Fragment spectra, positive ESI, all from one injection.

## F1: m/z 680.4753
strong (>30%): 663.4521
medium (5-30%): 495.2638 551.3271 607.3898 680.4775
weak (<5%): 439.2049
Precursor loses NH3 to 663.4521. Likely Tris(2,4-di-tert-butylphenyl)phosphate, CC(C)(C)c1ccc(OP(=O)(Oc2ccc(C(C)(C)C)cc2C(C)(C)C)Oc2ccc(C(C)(C)C)cc2C(C)(C)C)c(C(C)(C)C)c1 or a close isomer (C42H63O4P, [M+NH4]+). Class: Organic phosphoric acids and derivatives. It comes off at 14.6 min.
Ranked candidates for C42H63O4P [M+NH4]+: Tris(2,4-di-tert-butylphenyl)phosphate, CC(C)(C)c1ccc(OP(=O)(Oc2ccc(C(C)(C)C)cc2C(C)(C)C)Oc2ccc(C(C)(C)C)cc2C(C)(C)C)c(C(C)(C)C)c1: 0.36; tris(3,5-ditert-butylphenyl) phosphate, CC(C)(C)c1cc(OP(=O)(Oc2cc(C(C)(C)C)cc(C(C)(C)C)c2)Oc2cc(C(C)(C)C)cc(C(C)(C)C)c2)cc(C(C)(C)C)c1: 0.04; something else: 0.60

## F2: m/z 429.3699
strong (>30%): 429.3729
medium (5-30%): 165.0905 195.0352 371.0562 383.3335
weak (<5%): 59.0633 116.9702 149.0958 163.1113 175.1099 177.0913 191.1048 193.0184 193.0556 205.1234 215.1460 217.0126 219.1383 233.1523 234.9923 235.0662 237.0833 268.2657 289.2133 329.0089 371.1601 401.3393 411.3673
Ion C29H49O2+, likely [M+H]+ of C29H48O2; structure open. Class: Prenol lipids. It comes off at 12.3 min.
Ranked candidates for C29H48O2 [M+H]+: Cc1c(C)c2c(c(C)c1O)CCC(C)(C=CCC(C)CCCC(C)CCCC(C)C)O2: 0.25; C=C(C)C(CCC(C)CCCC(C)C)CCC1(C)CCc2c(C)c(O)c(C)c(C)c2O1: 0.03; something else: 0.72

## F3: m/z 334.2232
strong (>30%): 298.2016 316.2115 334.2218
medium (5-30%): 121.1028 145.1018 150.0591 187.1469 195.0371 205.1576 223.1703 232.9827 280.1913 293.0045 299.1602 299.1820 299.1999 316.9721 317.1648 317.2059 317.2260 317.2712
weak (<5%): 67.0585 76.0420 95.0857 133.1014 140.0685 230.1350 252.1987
Precursor loses 2 H2O to 298.2016, 3 H2O to 280.1913. Fragments with one fitting formula: 95.0857 C7H11+. Formula: undetermined. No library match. It comes off at 12.7 min.

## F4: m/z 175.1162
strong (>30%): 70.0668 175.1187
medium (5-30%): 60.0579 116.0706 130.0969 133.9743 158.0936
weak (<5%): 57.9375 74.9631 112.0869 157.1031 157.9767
Formula: undetermined. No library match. It comes off at 18.1 min.

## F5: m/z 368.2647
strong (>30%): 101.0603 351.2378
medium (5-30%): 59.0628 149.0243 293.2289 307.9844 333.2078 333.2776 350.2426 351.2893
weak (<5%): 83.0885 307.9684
Precursor loses NH3 to 351.2378. Fragments with one fitting formula: 101.0603 C5H9O2+. Formula candidates: C17H38NO7+, score 0.69. The first would be C17H34O7 as [M+NH4]+. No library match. It comes off at 16.5 min.

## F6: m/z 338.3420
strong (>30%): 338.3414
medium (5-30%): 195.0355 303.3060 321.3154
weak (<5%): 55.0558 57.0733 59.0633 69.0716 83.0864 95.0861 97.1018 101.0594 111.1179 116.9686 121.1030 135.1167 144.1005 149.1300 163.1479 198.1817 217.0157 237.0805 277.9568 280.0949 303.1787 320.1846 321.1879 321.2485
Precursor loses NH3 to 321.3154, H2O + NH3 to 303.3060. Main product ions: 321.3154 C22H41O+, 303.3060 C22H39+, 135.1167 C10H15+, 97.1018 C7H13+. Ion formula C22H44NO+; adduct and structure open. It comes off at 11.7 min.

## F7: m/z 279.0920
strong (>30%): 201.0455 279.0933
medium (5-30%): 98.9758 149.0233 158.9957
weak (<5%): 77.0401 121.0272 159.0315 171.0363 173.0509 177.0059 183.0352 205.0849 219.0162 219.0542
Precursor loses C6H6 to 201.0455. Triphenylphosphine oxide, O=P(c1ccccc1)(c1ccccc1)c1ccccc1 or a close isomer (C18H15OP, [M+H]+). It comes off at 18.0 min.

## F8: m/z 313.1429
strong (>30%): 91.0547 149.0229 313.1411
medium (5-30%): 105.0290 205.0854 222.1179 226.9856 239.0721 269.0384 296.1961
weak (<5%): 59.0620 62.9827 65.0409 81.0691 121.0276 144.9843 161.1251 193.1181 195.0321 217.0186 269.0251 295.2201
Fragments with one fitting formula: 91.0547 C7H7+. Often a marker: 91.0547 (benzyl or tropylium); isomers are possible. Formula candidates: C19H21O4+, score 0.82. The first would be C19H20O4 as [M+H]+. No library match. It comes off at 11.6 min.

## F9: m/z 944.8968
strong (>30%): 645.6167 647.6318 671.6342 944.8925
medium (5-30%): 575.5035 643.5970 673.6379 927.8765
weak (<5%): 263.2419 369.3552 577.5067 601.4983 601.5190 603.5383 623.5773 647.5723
Precursor loses NH3 to 927.8765. Formula: undetermined. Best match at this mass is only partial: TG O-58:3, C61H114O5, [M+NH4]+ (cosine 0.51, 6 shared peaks). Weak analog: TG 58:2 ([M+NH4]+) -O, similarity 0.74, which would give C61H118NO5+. It comes off at 11.5 min.

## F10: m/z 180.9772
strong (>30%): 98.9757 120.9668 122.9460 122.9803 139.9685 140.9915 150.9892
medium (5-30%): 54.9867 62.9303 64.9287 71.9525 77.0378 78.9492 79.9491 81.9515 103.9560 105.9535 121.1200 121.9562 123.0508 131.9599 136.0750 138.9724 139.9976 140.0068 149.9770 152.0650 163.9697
Likely inorganic or metal-containing ion. It comes off at 11.6 min.

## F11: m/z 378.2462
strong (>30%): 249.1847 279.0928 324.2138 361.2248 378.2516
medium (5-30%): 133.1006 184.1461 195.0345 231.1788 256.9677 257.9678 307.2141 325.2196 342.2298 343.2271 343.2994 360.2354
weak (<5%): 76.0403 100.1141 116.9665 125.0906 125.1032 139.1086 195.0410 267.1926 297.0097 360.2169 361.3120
Precursor loses H2O to 360.2354, 3 H2O to 324.2138. Tentative composition C18H36NO7+. A better scan would help confirm this. It comes off at 15.8 min.

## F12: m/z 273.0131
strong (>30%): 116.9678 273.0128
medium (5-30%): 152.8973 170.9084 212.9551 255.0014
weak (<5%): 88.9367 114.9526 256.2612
Likely inorganic or metal-containing ion. It comes off at 17.9 min.

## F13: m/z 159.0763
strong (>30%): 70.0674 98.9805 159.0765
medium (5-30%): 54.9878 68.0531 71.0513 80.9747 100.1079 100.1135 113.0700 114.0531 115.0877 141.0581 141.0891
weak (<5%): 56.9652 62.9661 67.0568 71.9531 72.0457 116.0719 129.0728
Tentative composition C6H11N2O3+. A better scan would help confirm this. Some main peaks are unassigned, so the spectrum may be mixed. It comes off at 18.0 min.

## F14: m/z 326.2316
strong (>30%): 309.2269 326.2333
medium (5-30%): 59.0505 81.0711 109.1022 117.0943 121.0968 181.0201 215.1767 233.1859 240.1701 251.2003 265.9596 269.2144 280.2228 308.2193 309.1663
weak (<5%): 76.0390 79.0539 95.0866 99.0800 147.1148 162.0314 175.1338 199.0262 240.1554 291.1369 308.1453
Precursor loses C2H5NO2 to 251.2003. Fragments with one fitting formula: 121.0968 C4H13N2O2+, 109.1022 C8H13+, 81.0711 C6H9+. Formula: undetermined. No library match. It comes off at 11.6 min.

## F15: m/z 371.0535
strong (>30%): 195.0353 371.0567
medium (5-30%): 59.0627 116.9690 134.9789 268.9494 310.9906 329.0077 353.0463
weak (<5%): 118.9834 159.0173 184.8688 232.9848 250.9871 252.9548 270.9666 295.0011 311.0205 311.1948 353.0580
Likely metal adduct ion. It comes off at 11.5 min.

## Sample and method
Sample origin: Homo sapiens
Sample metadata: treatment: before aromatase inhibitor therapy; method: positive mode; time: baseline; clinical group: stopped therapy within 6 months due to arthralgia; material: serum
Data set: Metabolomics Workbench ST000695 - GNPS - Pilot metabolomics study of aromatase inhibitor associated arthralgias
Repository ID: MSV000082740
